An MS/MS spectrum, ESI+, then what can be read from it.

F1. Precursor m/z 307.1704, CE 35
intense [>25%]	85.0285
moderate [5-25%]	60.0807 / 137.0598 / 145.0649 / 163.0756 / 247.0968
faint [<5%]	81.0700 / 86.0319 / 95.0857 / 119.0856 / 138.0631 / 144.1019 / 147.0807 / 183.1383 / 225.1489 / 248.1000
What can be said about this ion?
Fragments with one fitting formula: 137.0598 C8H9O2+, 85.0285 C4H5O2+, 60.0807 C3H10N+. Commonly read as 85.0285 (the acylcarnitine marker), though other structures fit. Formula candidates: C21H23O2+ (71% of fragment height). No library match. Retention 415 s.

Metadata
Instrument: Thermo Orbitrap Exploris 480
Run type: pooled QC
Sample metadata: sample source: Solvent Mixture; chromatography: Reversed phase; ACQUITY UPLC HSS C18 (100 x 2.1mm,1.8um)
Project: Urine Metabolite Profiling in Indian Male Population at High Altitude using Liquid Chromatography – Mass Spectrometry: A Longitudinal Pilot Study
